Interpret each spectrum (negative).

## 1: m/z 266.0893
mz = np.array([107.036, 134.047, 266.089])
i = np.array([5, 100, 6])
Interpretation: Likely Adenosine, Nc1ncnc2c1ncn2C1OC(CO)C(O)C1O (C10H13N5O4, [M-H]-). CE 27.5.
Chance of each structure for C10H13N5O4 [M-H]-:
  Adenosine, Nc1ncnc2c1ncn2C1OC(CO)C(O)C1O 0.78
  other 0.22
Peaks:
  107.036 C4H3N4- (C6H9NO4 lost)
  134.047 C5H4N5- deprotonated adenine
  266.089 C10H12N5O4- (precursor)

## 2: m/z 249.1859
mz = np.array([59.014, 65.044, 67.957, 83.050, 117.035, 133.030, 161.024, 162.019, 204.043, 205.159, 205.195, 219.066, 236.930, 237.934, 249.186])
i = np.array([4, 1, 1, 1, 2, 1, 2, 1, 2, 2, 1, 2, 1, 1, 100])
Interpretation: Tentatively the lipid FA 16:3 (C16H26O2, [M-H]-). CE 27.5.

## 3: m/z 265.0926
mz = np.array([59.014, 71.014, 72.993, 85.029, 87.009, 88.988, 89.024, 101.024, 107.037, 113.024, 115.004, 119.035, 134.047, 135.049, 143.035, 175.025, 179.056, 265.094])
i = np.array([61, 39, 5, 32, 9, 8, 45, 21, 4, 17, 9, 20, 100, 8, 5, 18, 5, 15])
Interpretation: Likely formula C10H18O8 ([M-H]-, ion C10H17O8-). CE 27.5.
Chance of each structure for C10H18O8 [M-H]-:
  CC(C)(OC1OC(CO)C(O)C(O)C1O)C(=O)O 0.23
  other 0.77
Peaks:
  59.014 C2H3O2-
  71.014 C3H3O2- (C7H14O6 lost)
  72.993 C2HO3- (C8H16O5 lost)
  85.029 C4H5O2- (C6H12O6 lost)
  87.009 C3H3O3- (C7H14O5 lost)
  88.988 C2HO4- (C8H16O4 lost)
  89.024 C3H5O3- (C7H12O5 lost)
  101.024 C4H5O3- (C6H12O5 lost)
  113.024 C5H5O3- (C5H12O5 lost)
  115.004 C4H3O4- (C6H14O4 lost)
  119.035 C4H7O4- (C6H10O4 lost)
  143.035 C6H7O4- (C4H10O4 lost)
  175.025 C6H7O6- (C4H10O2 lost)
  179.056 C6H11O6- (C4H6O2 lost)
  265.094 C10H17O8- (precursor)

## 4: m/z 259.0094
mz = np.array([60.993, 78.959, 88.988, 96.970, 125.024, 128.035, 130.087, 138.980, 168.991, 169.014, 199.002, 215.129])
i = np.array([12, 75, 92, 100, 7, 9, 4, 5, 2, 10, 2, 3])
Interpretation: Ion formula probably C9H7O9-. Some main peaks are unassigned, so the spectrum may be mixed. CE 27.5.

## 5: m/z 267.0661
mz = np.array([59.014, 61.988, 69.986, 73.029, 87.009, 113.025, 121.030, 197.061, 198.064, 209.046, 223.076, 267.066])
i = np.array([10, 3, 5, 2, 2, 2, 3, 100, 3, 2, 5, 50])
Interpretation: Likely formula C16H12O4 ([M-H]-, ion C16H11O4-). Likely class: Benzene and substituted derivatives. CE 27.5.
Peaks:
  59.014 C2H3O2-
  197.061 C13H9O2- (C3H2O2 lost)
  223.076 C15H11O2- (CO2 lost)
  267.066 C16H11O4- (precursor)

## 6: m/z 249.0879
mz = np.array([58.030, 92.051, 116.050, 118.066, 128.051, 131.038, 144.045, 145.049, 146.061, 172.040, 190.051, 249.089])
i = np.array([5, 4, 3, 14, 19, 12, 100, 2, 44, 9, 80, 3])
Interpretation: Likely 2-acetamido-4-(2-aminophenyl)-4-oxobutanoic acid, CC(=O)NC(CC(=O)c1ccccc1N)C(=O)O (C12H14N2O4, [M-H]-). Likely class: Organooxygen compounds. CE 27.5.
Chance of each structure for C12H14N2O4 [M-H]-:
  2-acetamido-4-(2-aminophenyl)-4-oxobutanoic acid, CC(=O)NC(CC(=O)c1ccccc1N)C(=O)O 0.83
  other 0.17
Peaks:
  58.030 C2H4NO- (C10H9NO3 lost)
  92.051 C6H6N- (*c1ccccc1N)
  118.066 C8H8N- (C4H5NO4 lost)
  128.051 C9H6N- (C3H7NO4 lost)
  131.038 C8H5NO-•
  144.045 C9H6NO- (C3H7NO3 lost)
  146.061 C9H8NO- (C3H5NO3 lost)
  172.040 C10H6NO2- (C2H7NO2 lost)
  190.051 C10H8NO3- (*C(CC(=O)c1ccccc1N)C(=O)O)
  249.089 C12H13N2O4- (precursor)

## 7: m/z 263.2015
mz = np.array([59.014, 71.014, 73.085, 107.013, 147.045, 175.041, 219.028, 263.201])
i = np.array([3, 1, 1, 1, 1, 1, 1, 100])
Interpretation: Ion formula probably C17H27O2-. CE 27.5.
Peaks:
  59.014 C2H3O2-
  71.014 C3H3O2- (C14H24 lost)
  263.201 C17H27O2- (precursor)

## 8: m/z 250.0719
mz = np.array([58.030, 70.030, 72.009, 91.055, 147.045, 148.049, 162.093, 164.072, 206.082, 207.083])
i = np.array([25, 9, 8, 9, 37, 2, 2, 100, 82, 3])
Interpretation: Likely n-carboxyacetyl-d-phenylalanine, O=C(O)CC(=O)NC(Cc1ccccc1)C(=O)O (C12H13NO5, [M-H]-). Likely class: Carboxylic acids and derivatives. CE 27.5.
Chance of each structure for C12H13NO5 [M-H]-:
  n-carboxyacetyl-d-phenylalanine, O=C(O)CC(=O)NC(Cc1ccccc1)C(=O)O 0.71
  other 0.29
Peaks:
  58.030 C2H4NO- (C10H8O4 lost)
  70.030 C3H4NO- (C9H8O4 lost)
  72.009 C2H2NO2- (C10H10O3 lost)
  91.055 C7H7- (*Cc1ccccc1)
  147.045 C9H7O2- (*C(Cc1ccccc1)C(=O)O)
  164.072 C9H10NO2- (*NC(Cc1ccccc1)C(=O)O)
  206.082 C11H12NO3- (CO2 lost)

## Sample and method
Source given for the study: Pleuropterus multiflorus
Mass spectrometer: Q Exactive
Project: Reference metabolome of Pleuropterus multiflorus, several tissues, redundant spectra removed
